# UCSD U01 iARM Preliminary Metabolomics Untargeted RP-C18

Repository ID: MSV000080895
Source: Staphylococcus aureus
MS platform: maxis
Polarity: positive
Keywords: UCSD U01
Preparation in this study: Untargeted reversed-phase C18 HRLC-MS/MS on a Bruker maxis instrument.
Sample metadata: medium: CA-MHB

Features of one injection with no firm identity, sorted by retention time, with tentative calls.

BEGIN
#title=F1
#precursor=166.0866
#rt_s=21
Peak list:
77.041 Th, 106 C6H5+ loss of C3H7NO2
80.053 Th, 31
91.057 Th, 97
93.069 Th, 61 C7H9+ loss of C2H3NO2
103.055 Th, 716 C8H7+ loss of CH5NO2
104.057 Th, 148
118.065 Th, 72 C8H8N+ loss of CH4O2
120.081 Th, 999 C8H10N+ loss of CH2O2
121.084 Th, 120
139.124 Th, 42
END
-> [M+H]+ of C9H11NO2; a weak lead is Phenylalanine, NC(Cc1ccccc1)C(=O)O or something close to it. Estimated probability 0.52.
Structure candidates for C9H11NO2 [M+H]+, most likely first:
  Phenylalanine, NC(Cc1ccccc1)C(=O)O, p=21%
  none of these, p=79%

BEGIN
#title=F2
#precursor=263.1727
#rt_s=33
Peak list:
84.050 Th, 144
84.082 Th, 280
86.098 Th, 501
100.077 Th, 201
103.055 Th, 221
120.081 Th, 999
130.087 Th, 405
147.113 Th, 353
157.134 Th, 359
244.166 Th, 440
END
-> Fragments with one fitting formula: 86.098 C5H12N+, 84.082 C5H10N+. Formula: undetermined. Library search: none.

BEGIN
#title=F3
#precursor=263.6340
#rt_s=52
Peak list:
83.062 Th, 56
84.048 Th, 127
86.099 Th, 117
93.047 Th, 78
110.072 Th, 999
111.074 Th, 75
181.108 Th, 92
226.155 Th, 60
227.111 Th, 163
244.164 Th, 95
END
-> Formula: undetermined. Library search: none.

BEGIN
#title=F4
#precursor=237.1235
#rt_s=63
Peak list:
103.056 Th, 233 C8H7+
110.073 Th, 139
120.081 Th, 999 C8H10N+
121.082 Th, 173
128.054 Th, 113
130.065 Th, 110 C9H8N+
133.075 Th, 126 C8H9N2+
149.047 Th, 134
152.061 Th, 120
192.024 Th, 112
END
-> C12H17N2O3+; most likely C12H16N2O3 as [M+H]+. No structure assigned. Estimated probability 0.76.
Structure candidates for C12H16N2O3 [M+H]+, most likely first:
  beta-Ala-Phe, NCCC(=O)NC(Cc1ccccc1)C(=O)O, p=15%
  none of these, p=85%

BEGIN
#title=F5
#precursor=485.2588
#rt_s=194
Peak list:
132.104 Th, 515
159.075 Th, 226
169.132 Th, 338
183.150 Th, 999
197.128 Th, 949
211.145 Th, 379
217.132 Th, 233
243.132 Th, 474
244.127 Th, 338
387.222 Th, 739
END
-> Fragments with one fitting formula: 132.104 C6H14NO2+. Formula: undetermined. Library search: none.

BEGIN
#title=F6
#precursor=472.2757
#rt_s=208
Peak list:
127.086 Th, 351 C6H11N2O+
147.077 Th, 479 C5H11N2O3+
155.082 Th, 571 C7H11N2O2+
169.133 Th, 999 C9H17N2O+
183.149 Th, 744 C10H19N2O+
197.127 Th, 227
211.145 Th, 396 C11H19N2O2+
226.152 Th, 238 C6H20N5O4+
260.160 Th, 198 C11H22N3O4+
302.171 Th, 216
END
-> C21H38N5O7+; most likely C21H37N5O7 as [M+H]+. No structure assigned. Estimated probability 0.80.

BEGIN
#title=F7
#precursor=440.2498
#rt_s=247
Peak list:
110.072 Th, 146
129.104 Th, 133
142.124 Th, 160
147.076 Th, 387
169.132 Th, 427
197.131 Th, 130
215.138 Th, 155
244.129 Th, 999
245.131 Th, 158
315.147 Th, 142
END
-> Fragments with one fitting formula: 129.104 C6H13N2O+. Formula: undetermined. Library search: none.

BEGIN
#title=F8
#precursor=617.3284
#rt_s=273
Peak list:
127.087 Th, 399 C6H11N2O+
155.083 Th, 574 C7H11N2O2+
183.150 Th, 999 C10H19N2O+
211.144 Th, 961 C11H19N2O2+
217.132 Th, 684
244.128 Th, 664
245.129 Th, 420 C14H17N2O2+
316.186 Th, 797
321.129 Th, 831
341.181 Th, 636
END
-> C30H45N6O8+; most likely C30H44N6O8 as [M+H]+. No structure assigned. A better scan would help confirm this. Estimated probability 0.82.

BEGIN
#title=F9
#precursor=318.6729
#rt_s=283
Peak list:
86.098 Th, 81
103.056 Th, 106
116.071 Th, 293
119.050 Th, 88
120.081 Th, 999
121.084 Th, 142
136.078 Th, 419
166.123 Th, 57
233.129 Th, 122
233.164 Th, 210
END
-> Fragments with one fitting formula: 116.071 C5H10NO2+, 86.098 C5H12N+. Formula: undetermined. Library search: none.

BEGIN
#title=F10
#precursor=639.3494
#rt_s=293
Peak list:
132.082 Th, 438 C9H10N+
167.082 Th, 128 C8H11N2O2+
201.139 Th, 999 C13H17N2+
202.142 Th, 133
229.134 Th, 512 C14H17N2O+
257.128 Th, 805
258.132 Th, 132
395.228 Th, 148
411.202 Th, 154
639.349 Th, 330 C33H47N6O7+ precursor
END
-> C33H47N6O7+; most likely C33H46N6O7 as [M+H]+. No structure assigned. Estimated probability 0.80.

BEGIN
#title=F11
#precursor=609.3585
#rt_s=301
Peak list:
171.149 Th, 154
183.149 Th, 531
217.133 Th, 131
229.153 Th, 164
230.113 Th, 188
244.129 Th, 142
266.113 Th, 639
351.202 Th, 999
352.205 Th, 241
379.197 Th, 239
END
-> Formula: undetermined. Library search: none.

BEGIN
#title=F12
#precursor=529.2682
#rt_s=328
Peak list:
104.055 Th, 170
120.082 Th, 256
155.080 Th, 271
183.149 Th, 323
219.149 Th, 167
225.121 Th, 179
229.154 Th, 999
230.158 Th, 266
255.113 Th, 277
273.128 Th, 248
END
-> Fragments with one fitting formula: 120.082 C8H10N+. Formula: undetermined. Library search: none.

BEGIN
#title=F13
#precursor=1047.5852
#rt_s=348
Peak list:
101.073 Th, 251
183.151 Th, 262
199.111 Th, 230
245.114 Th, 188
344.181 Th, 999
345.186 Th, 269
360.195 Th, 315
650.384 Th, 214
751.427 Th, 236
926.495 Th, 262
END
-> Fragments with one fitting formula: 101.073 C4H9N2O+. Formula: undetermined. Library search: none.

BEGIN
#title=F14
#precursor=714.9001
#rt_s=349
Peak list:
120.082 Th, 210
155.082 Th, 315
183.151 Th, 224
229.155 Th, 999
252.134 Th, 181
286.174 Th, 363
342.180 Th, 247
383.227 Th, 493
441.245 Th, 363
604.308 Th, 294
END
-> Fragments with one fitting formula: 120.082 C8H10N+. Formula: undetermined. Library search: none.

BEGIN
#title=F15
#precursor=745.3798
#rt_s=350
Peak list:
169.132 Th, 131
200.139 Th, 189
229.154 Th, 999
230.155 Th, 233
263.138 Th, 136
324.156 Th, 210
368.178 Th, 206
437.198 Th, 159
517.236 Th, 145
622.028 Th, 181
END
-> Formula: undetermined. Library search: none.

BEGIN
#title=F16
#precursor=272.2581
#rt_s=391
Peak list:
100.074 Th, 378 C5H10NO+
101.081 Th, 126
114.955 Th, 153
124.094 Th, 135
140.921 Th, 121
148.089 Th, 142
171.095 Th, 121
254.246 Th, 999 C16H32NO+ loss of H2O
255.250 Th, 166
272.257 Th, 423 C16H34NO2+ precursor
END
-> Ion formula probably C16H34NO2+. Estimated probability 0.77.

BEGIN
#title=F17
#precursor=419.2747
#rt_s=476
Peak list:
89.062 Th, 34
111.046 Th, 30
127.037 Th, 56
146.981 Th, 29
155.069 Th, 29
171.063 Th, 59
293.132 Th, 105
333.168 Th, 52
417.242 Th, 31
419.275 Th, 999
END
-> Fragments with one fitting formula: 111.046 C6H7O2+, 89.062 C4H9O2+. Formula: undetermined. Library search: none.

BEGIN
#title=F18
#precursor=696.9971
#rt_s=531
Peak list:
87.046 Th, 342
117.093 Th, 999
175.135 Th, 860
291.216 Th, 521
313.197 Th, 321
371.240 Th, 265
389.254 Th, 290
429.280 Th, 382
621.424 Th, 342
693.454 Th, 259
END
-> Fragments with one fitting formula: 117.093 C6H13O2+, 87.046 C4H7O2+. Formula: undetermined. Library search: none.

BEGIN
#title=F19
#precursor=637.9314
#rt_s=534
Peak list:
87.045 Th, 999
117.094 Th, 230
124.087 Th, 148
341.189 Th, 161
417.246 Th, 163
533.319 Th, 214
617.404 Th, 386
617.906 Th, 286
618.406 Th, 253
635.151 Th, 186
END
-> Fragments with one fitting formula: 87.045 C4H7O2+. Formula: undetermined. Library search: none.

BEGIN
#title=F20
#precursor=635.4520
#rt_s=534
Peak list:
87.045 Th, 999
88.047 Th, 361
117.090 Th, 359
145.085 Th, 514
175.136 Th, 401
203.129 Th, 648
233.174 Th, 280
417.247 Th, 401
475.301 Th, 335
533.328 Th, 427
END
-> Fragments with one fitting formula: 87.045 C4H7O2+. Formula: undetermined. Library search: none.

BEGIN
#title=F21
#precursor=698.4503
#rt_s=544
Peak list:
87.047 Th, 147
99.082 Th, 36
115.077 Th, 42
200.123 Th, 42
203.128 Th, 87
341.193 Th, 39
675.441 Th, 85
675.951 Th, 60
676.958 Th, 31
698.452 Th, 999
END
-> Likely siloxane background ion. A better scan would help confirm this. Estimated probability 0.93.

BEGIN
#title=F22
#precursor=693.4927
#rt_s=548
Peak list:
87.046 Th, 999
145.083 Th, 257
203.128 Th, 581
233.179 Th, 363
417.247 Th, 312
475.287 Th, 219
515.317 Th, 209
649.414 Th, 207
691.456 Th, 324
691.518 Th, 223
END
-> Fragments with one fitting formula: 87.046 C4H7O2+. Formula: undetermined. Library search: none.

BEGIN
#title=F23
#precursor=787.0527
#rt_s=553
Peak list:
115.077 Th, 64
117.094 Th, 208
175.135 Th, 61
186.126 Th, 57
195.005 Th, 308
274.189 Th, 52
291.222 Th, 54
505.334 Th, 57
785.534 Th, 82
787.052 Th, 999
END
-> Fragments with one fitting formula: 115.077 C6H11O2+. Formula: undetermined. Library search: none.
